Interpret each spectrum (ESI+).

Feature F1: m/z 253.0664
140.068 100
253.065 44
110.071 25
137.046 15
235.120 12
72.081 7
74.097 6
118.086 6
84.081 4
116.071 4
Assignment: Small ions: 137.046 C5H5N4O+. It comes off at 0.3 min.

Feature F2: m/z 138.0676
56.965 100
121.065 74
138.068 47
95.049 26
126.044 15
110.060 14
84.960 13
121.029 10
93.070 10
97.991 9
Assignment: Small ions: 121.065 C8H9O+, 110.060 C6H8NO+, 95.049 C6H7O+, 93.070 C7H9+. It comes off at 1.2 min.

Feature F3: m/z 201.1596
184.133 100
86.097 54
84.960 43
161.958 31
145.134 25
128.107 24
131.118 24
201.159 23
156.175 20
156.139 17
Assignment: Likely formula C10H20N2O2 ([M+H]+, ion C10H21N2O2+). Likely class: Carboxylic acids and derivatives. Confidence 0.86. It comes off at 1.8 min.
Peaks:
- 86.097: C5H12N+
- 128.107: C7H14NO+ (loss of C3H7NO)
- 131.118: C6H15N2O+ (loss of C4H6O)
- 145.134: C7H17N2O+ (loss of C3H4O)
- 156.139: C9H18NO+ (loss of CH3NO)
- 184.133: C10H18NO2+ (loss of NH3)
- 201.159: precursor
Possible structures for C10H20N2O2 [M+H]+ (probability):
- CCC(=O)NCCCCCNC(C)=O (in silico) (11%)
- something else (89%)

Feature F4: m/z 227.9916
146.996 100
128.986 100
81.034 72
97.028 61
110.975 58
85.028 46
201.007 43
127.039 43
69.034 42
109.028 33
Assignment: Unknown. It comes off at 2.2 min.

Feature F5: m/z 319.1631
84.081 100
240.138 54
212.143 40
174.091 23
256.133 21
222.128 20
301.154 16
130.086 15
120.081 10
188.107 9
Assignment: Neutral losses: H2O to 301.154. Small ions: 130.086 C6H12NO2+, 120.081 C8H10N+, 84.081 C5H10N+. Often a marker: 84.081 (lysine or pipecolate immonium); isomers are possible. It comes off at 2.2 min.

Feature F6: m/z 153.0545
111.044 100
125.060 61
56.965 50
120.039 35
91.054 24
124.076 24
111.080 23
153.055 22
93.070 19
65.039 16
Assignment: Likely formula C8H8O3 ([M+H]+, ion C8H9O3+). Confidence 0.78. It comes off at 2.3 min.
Peaks:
- 65.039: C5H5+ (loss of C3H4O3)
- 91.054: C7H7+ (loss of CH2O3)
- 111.044: C6H7O2+ (loss of C2H2O)
- 125.060: C7H9O2+ (loss of CO)
- 153.055: precursor
Possible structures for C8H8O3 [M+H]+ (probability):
- oxepin-2-yl acetate, CC(=O)OC1=CC=CC=CO1 (4%)
- oxepin-3-yl acetate, CC(=O)OC1=COC=CC=C1 (4%)
- 3-Hydroxyphenylacetic acid, O=C(O)Cc1cccc(O)c1 (3%)
- something else (89%)

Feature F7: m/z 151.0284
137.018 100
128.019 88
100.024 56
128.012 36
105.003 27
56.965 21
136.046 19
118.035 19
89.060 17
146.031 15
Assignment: Small ions: 89.060 C4H9O2+. Often a marker: 89.060 (polyethylene glycol unit); isomers are possible. It comes off at 2.7 min.

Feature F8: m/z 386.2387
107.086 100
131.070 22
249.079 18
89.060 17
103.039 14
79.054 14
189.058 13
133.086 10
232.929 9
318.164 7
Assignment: Likely formula C16H32O9 ([M+NH4]+, ion C16H36NO9+). Likely class: Carboxylic acids and derivatives. This scan alone may not settle the call. Confidence 0.89. It comes off at 3.0 min.
Peaks:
- 79.054: C6H7+
- 89.060: C4H9O2+
- 103.039: C4H7O3+
- 107.086: C8H11+
- 131.070: C6H11O3+
Possible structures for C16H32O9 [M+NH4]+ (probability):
- CCOC(=O)COCCOCCOCCOCCOCCOCCO (39%)
- OCCOCCOC=COCCOCCOCCOCCOCCO (in silico) (3%)
- something else (58%)

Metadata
Sample origin: Homo sapiens
MS platform: Q Exactive
Study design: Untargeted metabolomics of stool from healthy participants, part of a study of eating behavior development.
Extract: ethanol-water (9:1)
Clinical group: healthy
Method: C18 RP-UHPLC, Q Exactive, positive mode
Material: stool
Dataset: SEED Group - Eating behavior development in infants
Tags: Metabolomics
Repository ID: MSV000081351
